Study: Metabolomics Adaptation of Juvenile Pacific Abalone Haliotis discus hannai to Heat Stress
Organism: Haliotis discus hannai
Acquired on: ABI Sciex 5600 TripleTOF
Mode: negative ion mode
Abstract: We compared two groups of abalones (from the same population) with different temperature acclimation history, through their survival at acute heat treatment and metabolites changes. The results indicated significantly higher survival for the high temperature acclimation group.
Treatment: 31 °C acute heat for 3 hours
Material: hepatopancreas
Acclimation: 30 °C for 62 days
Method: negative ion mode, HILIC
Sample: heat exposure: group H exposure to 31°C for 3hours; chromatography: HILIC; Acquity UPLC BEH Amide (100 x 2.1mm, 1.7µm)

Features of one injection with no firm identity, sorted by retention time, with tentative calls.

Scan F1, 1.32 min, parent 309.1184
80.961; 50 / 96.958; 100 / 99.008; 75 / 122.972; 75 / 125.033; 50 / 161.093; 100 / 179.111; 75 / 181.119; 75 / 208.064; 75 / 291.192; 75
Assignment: By mass alone: 161.093 C6H13N2O3-. Formula: undetermined. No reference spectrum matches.

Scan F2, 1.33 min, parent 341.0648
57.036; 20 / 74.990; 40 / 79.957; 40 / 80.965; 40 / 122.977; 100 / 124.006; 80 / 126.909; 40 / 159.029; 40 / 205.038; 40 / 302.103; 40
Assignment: By mass alone: 57.036 C3H5O-. Formula: undetermined. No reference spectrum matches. The spectrum may be mixed.

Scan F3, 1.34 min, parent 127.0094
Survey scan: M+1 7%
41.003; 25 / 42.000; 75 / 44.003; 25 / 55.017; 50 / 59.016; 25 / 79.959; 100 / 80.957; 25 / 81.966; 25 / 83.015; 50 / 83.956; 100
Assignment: Formula: undetermined. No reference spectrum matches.

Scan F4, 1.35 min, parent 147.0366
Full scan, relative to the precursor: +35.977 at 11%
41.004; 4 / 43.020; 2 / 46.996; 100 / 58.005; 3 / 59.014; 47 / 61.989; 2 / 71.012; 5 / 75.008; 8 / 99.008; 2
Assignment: Formula: undetermined. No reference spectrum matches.

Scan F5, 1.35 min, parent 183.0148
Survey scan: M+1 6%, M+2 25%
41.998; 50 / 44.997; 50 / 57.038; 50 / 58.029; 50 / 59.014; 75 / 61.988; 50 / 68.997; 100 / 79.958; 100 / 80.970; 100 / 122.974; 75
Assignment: Formula: undetermined. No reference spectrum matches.

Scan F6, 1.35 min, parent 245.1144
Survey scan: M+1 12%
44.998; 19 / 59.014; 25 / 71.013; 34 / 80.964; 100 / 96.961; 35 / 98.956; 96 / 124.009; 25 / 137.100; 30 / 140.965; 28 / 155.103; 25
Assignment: By mass alone: 71.013 C3H3O2-, 59.014 C2H3O2-. Formula: undetermined. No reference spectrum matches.

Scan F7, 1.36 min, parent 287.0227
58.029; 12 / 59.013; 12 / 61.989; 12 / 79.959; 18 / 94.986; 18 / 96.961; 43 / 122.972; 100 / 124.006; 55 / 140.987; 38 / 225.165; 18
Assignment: By mass alone: 59.013 C2H3O2-, 58.029 C2H4NO-. Formula: undetermined. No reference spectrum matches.

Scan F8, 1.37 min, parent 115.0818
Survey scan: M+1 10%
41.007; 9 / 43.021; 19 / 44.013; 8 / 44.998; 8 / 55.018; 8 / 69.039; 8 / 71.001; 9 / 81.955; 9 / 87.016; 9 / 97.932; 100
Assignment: Formula: undetermined. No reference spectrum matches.

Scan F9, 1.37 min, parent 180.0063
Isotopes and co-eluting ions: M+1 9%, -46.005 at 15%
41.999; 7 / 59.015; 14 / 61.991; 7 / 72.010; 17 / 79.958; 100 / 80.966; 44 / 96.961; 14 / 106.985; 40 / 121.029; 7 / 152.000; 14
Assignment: By mass alone: 72.010 C2H2NO2-, 59.015 C2H3O2-. Formula: undetermined. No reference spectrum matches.

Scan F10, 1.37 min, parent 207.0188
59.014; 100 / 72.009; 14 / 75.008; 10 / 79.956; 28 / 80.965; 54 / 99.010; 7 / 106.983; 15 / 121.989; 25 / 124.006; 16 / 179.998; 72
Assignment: By mass alone: 75.008 C2H3O3-, 72.009 C2H2NO2-, 59.014 C2H3O2-. Formula: undetermined. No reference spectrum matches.

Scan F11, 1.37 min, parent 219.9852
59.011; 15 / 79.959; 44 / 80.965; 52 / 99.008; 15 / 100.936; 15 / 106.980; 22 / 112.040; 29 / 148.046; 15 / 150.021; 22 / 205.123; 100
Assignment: Formula: undetermined. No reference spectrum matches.

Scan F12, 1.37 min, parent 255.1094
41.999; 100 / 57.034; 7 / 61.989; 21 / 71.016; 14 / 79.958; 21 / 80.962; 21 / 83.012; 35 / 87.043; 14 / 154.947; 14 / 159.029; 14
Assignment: By mass alone: 71.016 C3H3O2-, 57.034 C3H5O-. Tentative formulas, best first: C10H15N4O4-, score 0.17. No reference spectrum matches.

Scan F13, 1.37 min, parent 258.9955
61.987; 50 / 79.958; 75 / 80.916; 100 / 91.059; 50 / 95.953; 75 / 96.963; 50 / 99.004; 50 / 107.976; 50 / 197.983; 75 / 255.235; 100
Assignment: Formula: undetermined. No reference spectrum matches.

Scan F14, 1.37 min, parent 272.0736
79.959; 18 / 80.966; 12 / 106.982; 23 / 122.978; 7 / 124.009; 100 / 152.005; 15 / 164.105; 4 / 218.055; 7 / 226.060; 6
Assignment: Tentative formulas, best first: C7H18N3O4S2-, score 0.09. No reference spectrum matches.

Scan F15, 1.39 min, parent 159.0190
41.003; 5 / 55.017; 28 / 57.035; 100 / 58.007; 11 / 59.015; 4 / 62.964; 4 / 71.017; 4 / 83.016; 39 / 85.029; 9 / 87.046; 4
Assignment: By mass alone: 83.016 C4H3O2-. Formula: undetermined. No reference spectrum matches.

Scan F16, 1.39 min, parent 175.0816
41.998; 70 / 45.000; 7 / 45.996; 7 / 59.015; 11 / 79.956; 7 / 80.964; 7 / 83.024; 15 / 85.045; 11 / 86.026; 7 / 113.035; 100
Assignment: By mass alone: 59.015 C2H3O2-. Formula: undetermined. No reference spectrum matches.

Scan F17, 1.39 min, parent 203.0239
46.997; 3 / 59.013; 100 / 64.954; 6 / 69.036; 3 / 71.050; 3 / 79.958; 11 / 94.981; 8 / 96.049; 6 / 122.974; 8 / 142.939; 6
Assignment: By mass alone: 59.013 C2H3O2-. Tentative formulas, best first: C4H13O5P2-, score 0.14; C5H7N4O3S-, score 0.09. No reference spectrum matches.

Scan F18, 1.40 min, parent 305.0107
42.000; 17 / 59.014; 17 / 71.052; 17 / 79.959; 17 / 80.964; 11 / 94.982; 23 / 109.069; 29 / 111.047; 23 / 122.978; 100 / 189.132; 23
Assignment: By mass alone: 111.047 C6H7O2-, 71.052 C4H7O-, 59.014 C2H3O2-. Tentative formulas, best first: C9H10ClN4O4S-, score 0.09. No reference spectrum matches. The spectrum may be mixed.

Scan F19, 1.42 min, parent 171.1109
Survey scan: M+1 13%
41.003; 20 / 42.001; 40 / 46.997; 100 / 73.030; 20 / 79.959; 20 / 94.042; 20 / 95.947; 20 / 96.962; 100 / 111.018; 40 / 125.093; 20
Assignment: Formula: undetermined. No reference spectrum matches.

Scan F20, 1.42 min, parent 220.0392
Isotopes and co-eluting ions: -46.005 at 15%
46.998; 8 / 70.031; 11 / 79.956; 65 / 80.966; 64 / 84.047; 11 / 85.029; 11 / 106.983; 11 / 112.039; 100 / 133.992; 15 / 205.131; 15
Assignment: By mass alone: 84.047 C4H6NO-, 70.031 C3H4NO-. Formula: undetermined. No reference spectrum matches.

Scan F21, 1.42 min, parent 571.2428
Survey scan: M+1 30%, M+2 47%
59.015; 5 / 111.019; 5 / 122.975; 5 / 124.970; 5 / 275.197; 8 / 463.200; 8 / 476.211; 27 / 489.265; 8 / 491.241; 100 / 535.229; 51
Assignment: Mass differences fit 2 H2O to 535.229. By mass alone: 111.019 C4H3N2O2-, 59.015 C2H3O2-. Formula: undetermined. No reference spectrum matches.

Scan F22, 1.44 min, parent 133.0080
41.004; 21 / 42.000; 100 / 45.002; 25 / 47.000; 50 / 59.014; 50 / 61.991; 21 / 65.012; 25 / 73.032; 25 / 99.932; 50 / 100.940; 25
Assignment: By mass alone: 59.014 C2H3O2-, 41.004 C2HO-. Tentative formulas, best first: C3H5N2O2S-, score 0.14. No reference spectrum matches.

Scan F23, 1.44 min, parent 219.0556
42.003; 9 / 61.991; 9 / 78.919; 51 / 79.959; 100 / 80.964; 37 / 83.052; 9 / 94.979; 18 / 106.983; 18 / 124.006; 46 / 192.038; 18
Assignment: Formula: undetermined. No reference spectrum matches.

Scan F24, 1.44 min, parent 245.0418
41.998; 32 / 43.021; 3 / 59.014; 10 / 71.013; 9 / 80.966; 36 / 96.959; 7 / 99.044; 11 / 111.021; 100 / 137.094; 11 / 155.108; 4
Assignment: By mass alone: 71.013 C3H3O2-, 59.014 C2H3O2-. Formula: undetermined. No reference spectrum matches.

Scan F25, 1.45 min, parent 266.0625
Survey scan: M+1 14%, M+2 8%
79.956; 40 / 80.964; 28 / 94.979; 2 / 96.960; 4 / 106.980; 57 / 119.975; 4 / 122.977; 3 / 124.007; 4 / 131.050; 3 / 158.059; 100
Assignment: Tentative formulas, best first: C8H16N3O3S2-, score 0.08. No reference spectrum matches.

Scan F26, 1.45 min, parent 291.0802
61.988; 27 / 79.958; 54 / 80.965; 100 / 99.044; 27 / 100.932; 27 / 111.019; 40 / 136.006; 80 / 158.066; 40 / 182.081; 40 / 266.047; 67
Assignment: Mass differences fit C6H12O6 to 111.019. By mass alone: 111.019 C4H3N2O2-. Formula: undetermined. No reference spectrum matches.

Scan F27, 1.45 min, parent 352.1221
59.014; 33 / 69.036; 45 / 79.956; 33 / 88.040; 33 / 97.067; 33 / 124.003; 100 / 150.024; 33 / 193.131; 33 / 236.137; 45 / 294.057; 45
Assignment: By mass alone: 88.040 C3H6NO2-, 69.036 C4H5O-, 59.014 C2H3O2-. Formula: undetermined. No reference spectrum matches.

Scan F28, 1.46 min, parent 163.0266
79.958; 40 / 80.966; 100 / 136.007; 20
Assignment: Likely calcium adduct ion: CaC2H9N3O3-.

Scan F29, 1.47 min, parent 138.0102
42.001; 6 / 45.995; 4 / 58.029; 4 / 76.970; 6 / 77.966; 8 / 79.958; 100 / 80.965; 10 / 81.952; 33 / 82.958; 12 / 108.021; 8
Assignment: Likely inorganic or metal-containing ion.

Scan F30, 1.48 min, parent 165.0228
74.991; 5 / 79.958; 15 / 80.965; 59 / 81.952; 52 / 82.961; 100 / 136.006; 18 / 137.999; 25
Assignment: Likely inorganic or metal-containing ion.

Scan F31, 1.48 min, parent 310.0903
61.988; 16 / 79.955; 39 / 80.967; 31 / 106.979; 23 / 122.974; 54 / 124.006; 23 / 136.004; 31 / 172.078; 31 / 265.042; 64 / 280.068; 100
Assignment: Formula: undetermined. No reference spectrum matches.

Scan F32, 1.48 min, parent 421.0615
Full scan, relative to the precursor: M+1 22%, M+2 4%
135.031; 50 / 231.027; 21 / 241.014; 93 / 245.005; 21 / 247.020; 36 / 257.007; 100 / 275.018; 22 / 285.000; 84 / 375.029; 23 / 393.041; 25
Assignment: Formula: undetermined. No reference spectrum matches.

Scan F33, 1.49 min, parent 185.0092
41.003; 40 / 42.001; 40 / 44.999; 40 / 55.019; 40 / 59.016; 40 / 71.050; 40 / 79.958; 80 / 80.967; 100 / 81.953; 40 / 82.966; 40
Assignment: By mass alone: 55.019 C3H3O-, 41.003 C2HO-. Formula: undetermined. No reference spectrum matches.

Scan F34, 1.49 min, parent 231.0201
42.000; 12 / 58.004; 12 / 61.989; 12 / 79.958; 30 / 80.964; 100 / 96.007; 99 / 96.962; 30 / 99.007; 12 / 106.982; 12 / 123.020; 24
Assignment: Formula: undetermined. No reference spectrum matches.
